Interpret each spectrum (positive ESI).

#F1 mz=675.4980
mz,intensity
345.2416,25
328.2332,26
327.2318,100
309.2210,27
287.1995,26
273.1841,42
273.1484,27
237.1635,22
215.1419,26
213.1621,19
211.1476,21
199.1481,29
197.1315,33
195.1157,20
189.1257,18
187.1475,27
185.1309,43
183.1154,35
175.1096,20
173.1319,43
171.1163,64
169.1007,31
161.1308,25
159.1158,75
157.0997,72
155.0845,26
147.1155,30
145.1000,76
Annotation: Best ion formula, uncertain: C44H67O5+. Elutes at 6.5 min.
Fragment ions: 345.2416 = C22H33O3+ | 327.2318 = C22H31O2+ | 309.2210 = C22H29O+ | 287.1995 = C19H27O2+ | 273.1841 = C18H25O2+ | 273.1484 = C17H21O3+ | 237.1635 = C18H21+ | 215.1419 = C15H19O+ | 213.1621 = C16H21+ | 211.1476 = C16H19+ | 199.1481 = C15H19+ | 197.1315 = C15H17+ | 195.1157 = C15H15+ | 189.1257 = C13H17O+ | 187.1475 = C14H19+ | 183.1154 = C14H15+ | 155.0845 = C12H11+

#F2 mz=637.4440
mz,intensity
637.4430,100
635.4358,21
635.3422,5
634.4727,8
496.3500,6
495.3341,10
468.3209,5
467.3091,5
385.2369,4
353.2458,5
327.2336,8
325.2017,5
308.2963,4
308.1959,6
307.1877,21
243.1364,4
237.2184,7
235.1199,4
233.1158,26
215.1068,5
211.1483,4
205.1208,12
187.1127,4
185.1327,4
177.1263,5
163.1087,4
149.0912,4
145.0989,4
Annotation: Best ion formula, uncertain: C38H62NaO6+. Another ion of the same compound would help confirm this. (p = 0.51). Elutes at 6.5 min.
Fragment ions: 496.3500 = C30H49NaO4+• | 467.3091 = C28H44NaO4+ | 385.2369 = C24H33O4+ | 353.2458 = C24H33O2+ | 243.1364 = C16H19O2+ | 237.2184 = C14H30NaO+ | 233.1158 = C14H17O3+ | 215.1068 = C14H15O2+ | 211.1483 = C16H19+ | 205.1208 = C13H17O2+ | 177.1263 = C12H17O+ | 163.1087 = C9H16NaO+

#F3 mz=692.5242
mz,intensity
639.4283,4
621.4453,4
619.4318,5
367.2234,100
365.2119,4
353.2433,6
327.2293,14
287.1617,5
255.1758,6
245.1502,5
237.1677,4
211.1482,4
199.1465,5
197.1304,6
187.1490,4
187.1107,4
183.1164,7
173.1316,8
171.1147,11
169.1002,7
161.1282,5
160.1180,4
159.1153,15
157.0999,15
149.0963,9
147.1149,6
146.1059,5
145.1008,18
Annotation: Best ion formula, uncertain: C44H70NO5+. Elutes at 6.5 min.

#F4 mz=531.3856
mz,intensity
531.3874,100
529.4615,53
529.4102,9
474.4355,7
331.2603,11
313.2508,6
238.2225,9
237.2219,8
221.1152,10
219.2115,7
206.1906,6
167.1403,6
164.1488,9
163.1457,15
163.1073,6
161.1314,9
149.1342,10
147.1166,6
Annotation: Small ions: 163.1073 C6H15N2O3+. Elutes at 6.5 min.

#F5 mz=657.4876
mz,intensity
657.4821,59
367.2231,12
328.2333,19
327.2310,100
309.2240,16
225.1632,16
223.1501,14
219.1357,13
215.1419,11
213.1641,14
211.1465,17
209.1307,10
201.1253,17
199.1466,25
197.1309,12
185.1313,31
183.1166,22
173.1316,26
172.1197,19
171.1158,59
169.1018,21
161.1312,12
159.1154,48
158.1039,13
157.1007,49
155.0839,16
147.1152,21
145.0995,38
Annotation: Best ion formula, uncertain: C44H65O4+. (p = 0.59). Elutes at 6.5 min.
Fragment ions: 657.4821 = C44H65O4+ precursor | 327.2310 = C22H31O2+ | 225.1632 = C17H21+ | 215.1419 = C15H19O+ | 211.1465 = C16H19+ | 209.1307 = C16H17+ | 199.1466 = C15H19+ | 197.1309 = C15H17+ | 183.1166 = C14H15+

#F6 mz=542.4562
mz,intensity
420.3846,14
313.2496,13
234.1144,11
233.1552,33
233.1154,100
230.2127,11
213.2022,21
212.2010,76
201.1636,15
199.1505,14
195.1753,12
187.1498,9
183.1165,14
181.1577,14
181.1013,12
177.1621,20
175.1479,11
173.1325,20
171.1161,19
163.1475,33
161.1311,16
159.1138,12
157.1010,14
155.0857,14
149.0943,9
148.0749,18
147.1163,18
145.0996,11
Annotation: Best ion formula, uncertain: C35H60NO3+. (p = 0.53). Elutes at 6.6 min.
Fragment ions: 233.1154 = C14H17O3+ | 212.2010 = C13H26NO+ | 201.1636 = C15H21+ | 183.1165 = C14H15+ | 181.1577 = C12H21O+ | 181.1013 = C14H13+ | 177.1621 = C13H21+ | 175.1479 = C13H19+ | 163.1475 = C12H19+ | 155.0857 = C12H11+ | 148.0749 = C9H10NO+

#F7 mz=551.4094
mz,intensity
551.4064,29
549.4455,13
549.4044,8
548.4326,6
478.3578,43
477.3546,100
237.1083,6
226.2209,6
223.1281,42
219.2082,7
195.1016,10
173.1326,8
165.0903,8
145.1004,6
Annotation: Unassigned. Elutes at 6.6 min.

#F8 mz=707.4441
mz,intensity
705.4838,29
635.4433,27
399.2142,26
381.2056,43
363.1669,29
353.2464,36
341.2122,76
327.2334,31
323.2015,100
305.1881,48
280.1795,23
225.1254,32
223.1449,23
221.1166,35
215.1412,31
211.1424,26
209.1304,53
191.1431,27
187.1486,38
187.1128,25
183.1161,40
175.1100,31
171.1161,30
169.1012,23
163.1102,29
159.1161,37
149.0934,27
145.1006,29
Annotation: Unassigned. Elutes at 6.7 min.

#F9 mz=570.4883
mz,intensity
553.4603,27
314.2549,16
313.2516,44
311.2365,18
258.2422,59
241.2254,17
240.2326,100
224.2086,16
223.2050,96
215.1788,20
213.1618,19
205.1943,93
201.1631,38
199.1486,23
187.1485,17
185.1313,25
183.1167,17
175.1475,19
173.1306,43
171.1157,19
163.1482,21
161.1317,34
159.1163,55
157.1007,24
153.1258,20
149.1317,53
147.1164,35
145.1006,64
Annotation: Best ion formula, uncertain: C37H64NO3+. (p = 0.56). Elutes at 6.7 min.
Fragment ions: 553.4603 = C37H61O3+ loss of NH3 | 313.2516 = C22H33O+ | 311.2365 = C22H31O+ | 258.2422 = C15H32NO2+ | 223.2050 = C15H27O+ | 215.1788 = C16H23+ | 205.1943 = C15H25+ | 201.1631 = C15H21+ | 183.1167 = C14H15+ | 175.1475 = C13H19+ | 163.1482 = C12H19+ | 149.1317 = C11H17+

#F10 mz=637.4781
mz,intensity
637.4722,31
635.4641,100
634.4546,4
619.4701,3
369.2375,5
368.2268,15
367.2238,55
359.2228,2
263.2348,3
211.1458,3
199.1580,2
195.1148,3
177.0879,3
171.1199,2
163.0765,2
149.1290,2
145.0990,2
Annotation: Ranked ion formulas (unconfirmed): C39H66NaO5+, score 0.08. Elutes at 6.7 min.

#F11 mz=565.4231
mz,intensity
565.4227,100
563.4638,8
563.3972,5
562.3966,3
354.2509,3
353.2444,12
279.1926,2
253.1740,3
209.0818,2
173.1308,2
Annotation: The ion is C35H58NaO4+. Another ion of the same compound would help confirm this. Elutes at 6.8 min.

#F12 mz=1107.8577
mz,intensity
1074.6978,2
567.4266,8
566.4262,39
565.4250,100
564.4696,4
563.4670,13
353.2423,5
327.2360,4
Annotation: The ion is C70H116NaO8+. Another ion of the same compound would help confirm this. Some main peaks are unassigned, so the spectrum may be mixed. Elutes at 6.8 min.

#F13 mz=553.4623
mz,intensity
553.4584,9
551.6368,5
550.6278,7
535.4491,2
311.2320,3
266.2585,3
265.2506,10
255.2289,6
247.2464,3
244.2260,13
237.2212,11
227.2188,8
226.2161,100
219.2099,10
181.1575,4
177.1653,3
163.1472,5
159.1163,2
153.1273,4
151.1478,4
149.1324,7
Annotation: The ion is C37H61O3+. Another ion of the same compound would help confirm this. Some main peaks are unassigned, so the spectrum may be mixed. Elutes at 6.9 min.

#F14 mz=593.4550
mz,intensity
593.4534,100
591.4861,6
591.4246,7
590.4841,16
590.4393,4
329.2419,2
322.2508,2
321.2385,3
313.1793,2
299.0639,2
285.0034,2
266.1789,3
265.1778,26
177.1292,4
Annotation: The ion is C37H62NaO4+. Another ion of the same compound would help confirm this. Elutes at 6.9 min.

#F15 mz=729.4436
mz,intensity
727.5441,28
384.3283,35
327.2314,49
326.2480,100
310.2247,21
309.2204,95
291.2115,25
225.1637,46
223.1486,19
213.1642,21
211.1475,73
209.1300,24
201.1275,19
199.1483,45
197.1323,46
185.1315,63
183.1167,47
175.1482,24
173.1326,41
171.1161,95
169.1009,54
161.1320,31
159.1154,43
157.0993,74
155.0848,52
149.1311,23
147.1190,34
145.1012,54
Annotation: Small ions: 155.0848 C12H11+, 149.1311 C11H17+. Elutes at 6.9 min.

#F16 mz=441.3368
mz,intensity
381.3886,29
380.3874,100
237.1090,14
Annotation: Best ion formula, uncertain: C29H45O3+. Some main peaks are unassigned, so the spectrum may be mixed. Elutes at 6.9 min.

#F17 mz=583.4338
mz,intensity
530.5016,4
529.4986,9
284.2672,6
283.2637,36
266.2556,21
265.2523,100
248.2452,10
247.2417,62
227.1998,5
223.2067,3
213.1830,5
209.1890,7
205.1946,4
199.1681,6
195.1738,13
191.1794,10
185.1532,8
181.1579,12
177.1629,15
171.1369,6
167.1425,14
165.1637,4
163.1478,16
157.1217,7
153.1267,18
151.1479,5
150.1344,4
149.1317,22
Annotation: Small ions: 167.1425 C11H19O+, 163.1478 C12H19+, 157.1217 C9H17O2+, 153.1267 C10H17O+, 151.1479 C11H19+, 149.1317 C11H17+. Elutes at 7.0 min.

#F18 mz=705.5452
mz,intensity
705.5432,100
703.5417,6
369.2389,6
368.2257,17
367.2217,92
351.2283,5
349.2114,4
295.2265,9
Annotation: Ranked ion formulas (unconfirmed): C39H78O8P+, score 0.28. Elutes at 8.2 min.

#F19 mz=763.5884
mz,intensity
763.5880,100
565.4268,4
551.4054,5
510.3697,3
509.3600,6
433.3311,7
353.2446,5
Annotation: Best ion formula, uncertain: C49H79O6+. Elutes at 8.5 min.
Fragment ions: 763.5880 = C49H79O6+ precursor | 551.4054 = C36H55O4+ | 510.3697 = C33H50O4+• | 509.3600 = C33H49O4+ | 433.3311 = C27H45O4+ | 353.2446 = C24H33O2+

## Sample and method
Acquired on: maXis
Study design: Synthetic mixtures of acyl esters were made by esterification with fatty acids of different chain lengths and analysed by LC-MS/MS to create reference MS/MS spectra. These spectra support reverse metabolomics searches of public data. No biological comparison is designed.
Sample: method: LC-MS/MS, maXis Q-ToF, positive mode; material: synthetic acyl ester mixture with fatty acid C22:5; run type: standard
Dataset: Synthetic mixtures of acyl esters
